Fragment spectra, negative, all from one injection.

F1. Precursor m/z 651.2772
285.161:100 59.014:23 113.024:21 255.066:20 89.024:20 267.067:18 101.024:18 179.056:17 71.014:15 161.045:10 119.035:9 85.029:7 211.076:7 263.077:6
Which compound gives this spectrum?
Ion formula probably C31H43N2O13-. Energy setting: 27.5.
Fragment ions: 59.014 C2H3O2-; 71.014 C3H3O2-; 85.029 C4H5O2-; 89.024 C3H5O3-; 101.024 C4H5O3-; 113.024 C5H5O3-; 119.035 C4H7O4-; 161.045 C6H9O5-; 179.056 C6H11O6-; 211.076 C14H11O2-; 255.066 C15H11O4-; 263.077 C10H15O8-; 267.067 C16H11O4-; 285.161 C17H21N2O2-

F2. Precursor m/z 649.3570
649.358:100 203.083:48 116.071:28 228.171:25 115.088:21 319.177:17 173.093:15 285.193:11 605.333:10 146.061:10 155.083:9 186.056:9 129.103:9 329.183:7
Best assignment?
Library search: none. Formula candidates: C31H49N6O9-, score 0.18. Low-mass fragments fit 155.083 C7H11N2O2-, 129.103 C6H13N2O-, 116.071 C5H10NO2-, 115.088 C5H11N2O-. Energy setting: 27.5.

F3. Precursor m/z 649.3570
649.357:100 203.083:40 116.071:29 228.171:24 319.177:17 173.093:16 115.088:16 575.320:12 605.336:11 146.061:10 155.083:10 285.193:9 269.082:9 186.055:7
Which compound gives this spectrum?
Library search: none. Formula candidates: C31H49N6O9-, score 0.18. Low-mass fragments fit 155.083 C7H11N2O2-, 116.071 C5H10NO2-, 115.088 C5H11N2O-. Energy setting: 27.5.

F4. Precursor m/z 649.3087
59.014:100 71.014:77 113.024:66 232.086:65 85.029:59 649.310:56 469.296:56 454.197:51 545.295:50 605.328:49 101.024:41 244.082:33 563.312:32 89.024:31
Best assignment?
Ion formula probably C30H49O15-. Energy setting: 27.5.
Fragment ions: 59.014 C2H3O2-; 71.014 C3H3O2-; 85.029 C4H5O2-; 89.024 C3H5O3-; 101.024 C4H5O3-; 113.024 C5H5O3-; 469.296 C29H41O5-; 649.310 C30H49O15- precursor

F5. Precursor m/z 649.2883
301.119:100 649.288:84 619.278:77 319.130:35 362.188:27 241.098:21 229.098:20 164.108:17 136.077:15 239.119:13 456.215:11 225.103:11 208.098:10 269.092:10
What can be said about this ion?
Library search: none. No formula scored well. Precursor loses CH2O to 619.278. Low-mass fragments fit 136.077 C8H10NO-. Energy setting: 27.5.

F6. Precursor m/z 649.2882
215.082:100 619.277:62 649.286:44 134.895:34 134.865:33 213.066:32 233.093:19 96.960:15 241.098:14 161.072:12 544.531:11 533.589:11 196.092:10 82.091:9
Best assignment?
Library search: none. No formula scored well. Precursor loses CH2O to 619.277. Energy setting: 27.5.

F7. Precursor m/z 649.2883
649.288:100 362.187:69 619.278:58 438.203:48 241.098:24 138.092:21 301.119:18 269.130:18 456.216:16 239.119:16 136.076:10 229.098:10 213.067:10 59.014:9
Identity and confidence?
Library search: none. No formula scored well. Precursor loses CH2O to 619.278. Low-mass fragments fit 138.092 C8H12NO-, 59.014 C2H3O2-. Energy setting: 27.5.

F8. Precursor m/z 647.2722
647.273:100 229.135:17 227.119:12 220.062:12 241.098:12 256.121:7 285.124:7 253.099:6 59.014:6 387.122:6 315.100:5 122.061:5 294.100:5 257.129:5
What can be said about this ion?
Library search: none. No formula scored well. Low-mass fragments fit 122.061 C7H8NO-, 59.014 C2H3O2-. Energy setting: 27.5.

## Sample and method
Organism listed for the study: Selaginella moellendorffii
Instrument: Q Exactive
Project: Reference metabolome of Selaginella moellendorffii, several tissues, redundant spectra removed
